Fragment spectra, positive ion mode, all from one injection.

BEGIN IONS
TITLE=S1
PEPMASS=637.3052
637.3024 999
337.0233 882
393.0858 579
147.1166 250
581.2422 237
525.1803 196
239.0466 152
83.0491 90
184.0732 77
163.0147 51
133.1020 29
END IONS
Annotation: [M+H]+ of C33H50O8P2; best candidate, uncertain: CC(C)(C)c1ccc(OP2(=O)OCC3(CO2)COP(=O)(Oc2ccc(C(C)(C)C)cc2C(C)(C)C)OC3)c(C(C)(C)C)c1. Retention 16.5 min.
Peak formulas, by exact mass: 83.0491 = C5H7O+; 147.1166 = C11H15+; 163.0147 = C5H8O4P+; 239.0466 = C11H12O4P+; 337.0233 = C11H15O8P2+; 393.0858 = C15H23O8P2+; 525.1803 = C25H35O8P2+; 581.2422 = C29H43O8P2+ (loss of C4H8); 637.3024 = precursor
Structure candidates for C33H50O8P2 [M+H]+, most likely first: CC(C)(C)c1ccc(OP2(=O)OCC3(CO2)COP(=O)(Oc2ccc(C(C)(C)C)cc2C(C)(C)C)OC3)c(C(C)(C)C)c1 0.63; none of these 0.37

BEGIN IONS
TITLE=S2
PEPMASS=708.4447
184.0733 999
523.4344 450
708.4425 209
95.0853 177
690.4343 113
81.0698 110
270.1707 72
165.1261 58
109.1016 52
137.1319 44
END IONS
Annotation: Tentatively the lipid PS 29:1;O (C35H66NO11P, [M+H]+). Retention 16.6 min.
Peak formulas, by exact mass: 81.0698 = C6H9+; 95.0853 = C7H11+; 109.1016 = C8H13+; 137.1319 = C10H17+; 165.1261 = C11H17O+; 270.1707 = C14H24NO4+; 523.4344 = C32H59O5+; 690.4343 = C35H65NO10P+ (loss of H2O); 708.4425 = precursor

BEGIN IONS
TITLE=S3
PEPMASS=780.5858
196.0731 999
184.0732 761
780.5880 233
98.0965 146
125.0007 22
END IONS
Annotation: Best ion formula, uncertain: C45H83NO7P+. Retention 16.6 min.
Peak formulas, by exact mass: 98.0965 = C6H12N+; 196.0731 = C6H15NO4P+; 780.5880 = precursor

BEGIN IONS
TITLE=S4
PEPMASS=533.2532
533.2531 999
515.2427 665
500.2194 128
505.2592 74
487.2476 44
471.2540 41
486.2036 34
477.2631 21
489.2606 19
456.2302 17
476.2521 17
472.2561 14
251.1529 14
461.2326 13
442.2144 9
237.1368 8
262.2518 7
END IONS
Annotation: C33H33N4O3+; most likely C33H32N4O3 as [M+H]+. No structure assigned. Class: Tetrapyrroles and derivatives. Retention 16.7 min.
Peak formulas, by exact mass: 471.2540 = C32H31N4+ (loss of CH2O3); 487.2476 = C32H31N4O+ (loss of CH2O2); 500.2194 = C32H28N4O2+•; 505.2592 = C32H33N4O2+ (loss of CO); 515.2427 = C33H31N4O2+ (loss of H2O); 533.2531 = precursor

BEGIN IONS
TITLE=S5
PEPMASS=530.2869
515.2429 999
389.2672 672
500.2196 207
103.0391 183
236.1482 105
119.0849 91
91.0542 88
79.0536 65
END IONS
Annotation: Precursor loses C2H8NO4P to 389.2672. By mass alone: 119.0849 C9H11+, 103.0391 C4H7O3+, 91.0542 C7H7+, 79.0536 C6H7+. No formula scored well. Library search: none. Retention 16.7 min.

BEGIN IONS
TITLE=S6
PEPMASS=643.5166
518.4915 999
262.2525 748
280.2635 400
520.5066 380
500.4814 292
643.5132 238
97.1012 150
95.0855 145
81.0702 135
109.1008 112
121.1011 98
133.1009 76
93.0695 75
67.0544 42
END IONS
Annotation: C36H72N2O5P+; most likely C36H71N2O5P as [M+H]+. No structure assigned. Retention 16.9 min.
Peak formulas, by exact mass: 67.0544 = C5H7+; 81.0702 = C6H9+; 93.0695 = C7H9+; 95.0855 = C7H11+; 97.1012 = C7H13+; 109.1008 = C8H13+; 121.1011 = C9H13+; 133.1009 = C10H13+; 262.2525 = C18H32N+; 280.2635 = C18H34NO+; 500.4814 = C34H62NO+; 518.4915 = C34H64NO2+; 520.5066 = C34H66NO2+; 643.5132 = precursor
Structure candidates for C36H71N2O5P [M+H]+, most likely first: CCCCCCCCCC=CCCC=CC(O)C(COP(=O)(O)CCN)NC(=O)CCCCCCCCCCCCCCC 0.57; none of these 0.43

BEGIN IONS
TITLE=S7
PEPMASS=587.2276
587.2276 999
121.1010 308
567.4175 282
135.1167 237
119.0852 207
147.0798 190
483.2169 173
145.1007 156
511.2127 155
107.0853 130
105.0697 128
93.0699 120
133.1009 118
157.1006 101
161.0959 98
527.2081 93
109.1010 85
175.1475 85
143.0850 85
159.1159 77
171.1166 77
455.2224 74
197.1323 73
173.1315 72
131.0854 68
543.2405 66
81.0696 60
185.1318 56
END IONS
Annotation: Precursor loses CO2 to 543.2405, C2H4O2 to 527.2081. By mass alone: 173.1315 C13H17+, 171.1166 C13H15+, 159.1159 C12H15+, 157.1006 C12H13+, 145.1007 C11H13+, 143.0850 C11H11+, 135.1167 C10H15+, 133.1009 C10H13+, 131.0854 C10H11+, 121.1010 C9H13+, 119.0852 C9H11+, 109.1010 C8H13+, 107.0853 C8H11+, 105.0697 C8H9+, 93.0699 C7H9+, 81.0696 C6H9+. No formula scored well. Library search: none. Retention 16.9 min.

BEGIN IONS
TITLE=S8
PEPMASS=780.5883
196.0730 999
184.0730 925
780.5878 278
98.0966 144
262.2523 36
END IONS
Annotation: Best ion formula, uncertain: C45H83NO7P+. Retention 17.2 min.
Peak formulas, by exact mass: 98.0966 = C6H12N+; 196.0730 = C6H15NO4P+; 780.5878 = precursor

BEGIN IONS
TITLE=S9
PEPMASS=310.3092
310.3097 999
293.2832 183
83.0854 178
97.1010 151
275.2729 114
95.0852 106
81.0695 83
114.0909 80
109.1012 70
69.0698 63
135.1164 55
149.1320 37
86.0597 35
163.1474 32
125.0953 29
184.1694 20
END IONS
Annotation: Tentatively the lipid FA 20:1 amide (C20H39NO, [M+H]+). Retention 17.3 min.
Peak formulas, by exact mass: 69.0698 = C5H9+; 81.0695 = C6H9+; 83.0854 = C6H11+; 86.0597 = C4H8NO+; 95.0852 = C7H11+; 97.1010 = C7H13+; 109.1012 = C8H13+; 114.0909 = C6H12NO+; 125.0953 = C8H13O+; 135.1164 = C10H15+; 149.1320 = C11H17+; 163.1474 = C12H19+; 184.1694 = C11H22NO+; 275.2729 = C20H35+ (loss of H2O + NH3); 293.2832 = C20H37O+ (loss of NH3); 310.3097 = precursor

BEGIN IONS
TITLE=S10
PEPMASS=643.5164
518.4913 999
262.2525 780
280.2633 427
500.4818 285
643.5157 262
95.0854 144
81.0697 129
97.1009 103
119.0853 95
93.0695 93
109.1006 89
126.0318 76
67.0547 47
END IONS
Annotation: C36H72N2O5P+; most likely C36H71N2O5P as [M+H]+. No structure assigned. Retention 17.6 min.
Peak formulas, by exact mass: 67.0547 = C5H7+; 81.0697 = C6H9+; 93.0695 = C7H9+; 95.0854 = C7H11+; 97.1009 = C7H13+; 109.1006 = C8H13+; 119.0853 = C9H11+; 126.0318 = C2H9NO3P+; 262.2525 = C18H32N+; 280.2633 = C18H34NO+; 500.4818 = C34H62NO+; 518.4913 = C34H64NO2+; 643.5157 = precursor
Structure candidates for C36H71N2O5P [M+H]+, most likely first: CCCCCCCCCC=CCCC=CC(O)C(COP(=O)(O)CCN)NC(=O)CCCCCCCCCCCCCCC 0.57; none of these 0.43

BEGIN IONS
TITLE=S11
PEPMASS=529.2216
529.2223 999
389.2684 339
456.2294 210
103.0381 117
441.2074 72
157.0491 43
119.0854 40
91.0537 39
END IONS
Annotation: By mass alone: 119.0854 C9H11+, 103.0381 C4H7O3+, 91.0537 C7H7+. No formula scored well. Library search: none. Retention 18.5 min.

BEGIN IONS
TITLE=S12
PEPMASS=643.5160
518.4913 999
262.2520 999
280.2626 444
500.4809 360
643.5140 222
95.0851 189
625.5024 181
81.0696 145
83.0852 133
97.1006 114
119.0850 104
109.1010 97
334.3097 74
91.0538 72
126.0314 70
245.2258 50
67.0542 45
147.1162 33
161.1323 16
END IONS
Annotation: C36H72N2O5P+; most likely C36H71N2O5P as [M+H]+. No structure assigned. Retention 18.6 min.
Peak formulas, by exact mass: 67.0542 = C5H7+; 81.0696 = C6H9+; 83.0852 = C6H11+; 91.0538 = C7H7+; 95.0851 = C7H11+; 97.1006 = C7H13+; 109.1010 = C8H13+; 119.0850 = C9H11+; 126.0314 = C2H9NO3P+; 245.2258 = C18H29+; 262.2520 = C18H32N+; 280.2626 = C18H34NO+; 334.3097 = C22H40NO+; 500.4809 = C34H62NO+; 518.4913 = C34H64NO2+; 625.5024 = C36H70N2O4P+ (loss of H2O); 643.5140 = precursor
Structure candidates for C36H71N2O5P [M+H]+, most likely first: CCCCCCCCCC=CCCC=CC(O)C(COP(=O)(O)CCN)NC(=O)CCCCCCCCCCCCCCC 0.57; none of these 0.43

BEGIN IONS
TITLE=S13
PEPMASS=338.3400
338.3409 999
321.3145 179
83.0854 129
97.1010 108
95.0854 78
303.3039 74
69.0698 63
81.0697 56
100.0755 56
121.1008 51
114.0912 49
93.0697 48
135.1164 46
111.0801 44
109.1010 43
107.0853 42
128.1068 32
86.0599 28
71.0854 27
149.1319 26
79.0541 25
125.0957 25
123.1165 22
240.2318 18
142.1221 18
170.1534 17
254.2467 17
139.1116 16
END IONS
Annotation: C22H44NO+; most likely C22H43NO as [M+H]+. No structure assigned. Class: Fatty Acyls. Retention 18.9 min.
Peak formulas, by exact mass: 69.0698 = C5H9+; 71.0854 = C5H11+; 79.0541 = C6H7+; 81.0697 = C6H9+; 83.0854 = C6H11+; 86.0599 = C4H8NO+; 93.0697 = C7H9+; 95.0854 = C7H11+; 97.1010 = C7H13+; 100.0755 = C5H10NO+; 107.0853 = C8H11+; 109.1010 = C8H13+; 111.0801 = C7H11O+; 114.0912 = C6H12NO+; 121.1008 = C9H13+; 123.1165 = C9H15+; 125.0957 = C8H13O+; 128.1068 = C7H14NO+; 135.1164 = C10H15+; 139.1116 = C9H15O+; 142.1221 = C8H16NO+; 149.1319 = C11H17+; 170.1534 = C10H20NO+; 240.2318 = C15H30NO+ (loss of C7H14); 254.2467 = C16H32NO+ (loss of C6H12); 303.3039 = C22H39+ (loss of H2O + NH3); 321.3145 = C22H41O+ (loss of NH3); 338.3409 = precursor

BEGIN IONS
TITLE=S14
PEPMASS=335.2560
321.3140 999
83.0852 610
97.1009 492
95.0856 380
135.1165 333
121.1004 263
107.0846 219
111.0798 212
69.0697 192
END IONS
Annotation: Ion formula C21H35O3+; adduct and structure open. This scan alone may not settle the call. Retention 19.0 min.
Peak formulas, by exact mass: 69.0697 = C5H9+; 83.0852 = C6H11+; 95.0856 = C7H11+; 97.1009 = C7H13+; 107.0846 = C8H11+; 111.0798 = C7H11O+; 121.1004 = C9H13+; 135.1165 = C10H15+
Structure candidates for C21H34O3 [M+H]+, most likely first: 3-[(Z)-hexadec-7-enyl]-4-methylfuran-2,5-dione, CCCCCCCCC=CCCCCCCC1=C(C)C(=O)OC1=O 0.06; CCCC(C)CC(C)CC(C)C=C(C)c1oc(=O)c(C)c(O)c1C 0.05; none of these 0.89

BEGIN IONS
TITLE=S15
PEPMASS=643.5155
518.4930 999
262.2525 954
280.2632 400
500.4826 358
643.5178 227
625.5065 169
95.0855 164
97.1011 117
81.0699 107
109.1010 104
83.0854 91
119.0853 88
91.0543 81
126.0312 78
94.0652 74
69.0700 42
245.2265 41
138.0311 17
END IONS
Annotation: C36H72N2O5P+; most likely C36H71N2O5P as [M+H]+. No structure assigned. Retention 19.1 min.
Peak formulas, by exact mass: 69.0700 = C5H9+; 81.0699 = C6H9+; 83.0854 = C6H11+; 91.0543 = C7H7+; 94.0652 = C6H8N+; 95.0855 = C7H11+; 97.1011 = C7H13+; 109.1010 = C8H13+; 119.0853 = C9H11+; 126.0312 = C2H9NO3P+; 245.2265 = C18H29+; 262.2525 = C18H32N+; 280.2632 = C18H34NO+; 500.4826 = C34H62NO+; 518.4930 = C34H64NO2+; 625.5065 = C36H70N2O4P+ (loss of H2O); 643.5178 = precursor
Structure candidates for C36H71N2O5P [M+H]+, most likely first: CCCCCCCCCC=CCCC=CC(O)C(COP(=O)(O)CCN)NC(=O)CCCCCCCCCCCCCCC 0.57; none of these 0.43

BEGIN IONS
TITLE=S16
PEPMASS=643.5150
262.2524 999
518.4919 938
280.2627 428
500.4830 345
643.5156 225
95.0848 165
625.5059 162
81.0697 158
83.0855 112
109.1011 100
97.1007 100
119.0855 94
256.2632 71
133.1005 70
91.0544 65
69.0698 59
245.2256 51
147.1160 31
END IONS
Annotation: C36H72N2O5P+; most likely C36H71N2O5P as [M+H]+. No structure assigned. Retention 19.6 min.
Peak formulas, by exact mass: 69.0698 = C5H9+; 81.0697 = C6H9+; 83.0855 = C6H11+; 91.0544 = C7H7+; 95.0848 = C7H11+; 97.1007 = C7H13+; 109.1011 = C8H13+; 119.0855 = C9H11+; 133.1005 = C10H13+; 245.2256 = C18H29+; 256.2632 = C16H34NO+; 262.2524 = C18H32N+; 280.2627 = C18H34NO+; 500.4830 = C34H62NO+; 518.4919 = C34H64NO2+; 625.5059 = C36H70N2O4P+ (loss of H2O); 643.5156 = precursor
Structure candidates for C36H71N2O5P [M+H]+, most likely first: CCCCCCCCCC=CCCC=CC(O)C(COP(=O)(O)CCN)NC(=O)CCCCCCCCCCCCCCC 0.57; none of these 0.43

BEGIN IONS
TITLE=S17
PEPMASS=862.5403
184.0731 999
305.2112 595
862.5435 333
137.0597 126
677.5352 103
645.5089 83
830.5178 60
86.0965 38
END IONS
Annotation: Best ion formula, uncertain: C44H81NO13P+. Retention 19.6 min.
Peak formulas, by exact mass: 137.0597 = C8H9O2+; 305.2112 = C19H29O3+; 645.5089 = C40H69O6+; 677.5352 = C41H73O7+; 830.5178 = C43H77NO12P+ (loss of CH4O); 862.5435 = precursor
Structure candidates for C44H80NO13P [M+H]+, most likely first: CCCCCCCCCCCCCCCCCC(=O)OCC(COP(=O)(O)OCC(N)C(=O)O)OC(=O)CCCCCCC1C(O)CC(=O)C1C=CC(O)CCCCC 0.07; CCCCCCCCCCCCCCCCCC(=O)OC(COC(=O)CCCCCCC1C(=O)CC(O)C1C=CC(O)CCCCC)COP(=O)(O)OCC(N)C(=O)O 0.05; none of these 0.88

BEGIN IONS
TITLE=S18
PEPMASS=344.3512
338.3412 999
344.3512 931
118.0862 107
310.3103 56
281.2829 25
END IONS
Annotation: Best ion formula, uncertain: C21H46NO2+. Retention 19.8 min.

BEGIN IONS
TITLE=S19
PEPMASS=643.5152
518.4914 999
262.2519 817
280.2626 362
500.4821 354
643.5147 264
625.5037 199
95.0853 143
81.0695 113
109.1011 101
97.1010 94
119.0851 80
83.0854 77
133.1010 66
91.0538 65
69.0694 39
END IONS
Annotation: C36H72N2O5P+; most likely C36H71N2O5P as [M+H]+. No structure assigned. Retention 20.1 min.
Peak formulas, by exact mass: 81.0695 = C6H9+; 83.0854 = C6H11+; 91.0538 = C7H7+; 95.0853 = C7H11+; 97.1010 = C7H13+; 109.1011 = C8H13+; 119.0851 = C9H11+; 133.1010 = C10H13+; 262.2519 = C18H32N+; 280.2626 = C18H34NO+; 500.4821 = C34H62NO+; 518.4914 = C34H64NO2+; 625.5037 = C36H70N2O4P+ (loss of H2O); 643.5147 = precursor
Structure candidates for C36H71N2O5P [M+H]+, most likely first: CCCCCCCCCC=CCCC=CC(O)C(COP(=O)(O)CCN)NC(=O)CCCCCCCCCCCCCCC 0.57; none of these 0.43

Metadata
Organism: Orbicella faveolata
Instrument: impact II
Preparation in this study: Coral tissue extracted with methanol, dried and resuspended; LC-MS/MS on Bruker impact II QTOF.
Run details: time: Summer; material: coral tissue extract
Study: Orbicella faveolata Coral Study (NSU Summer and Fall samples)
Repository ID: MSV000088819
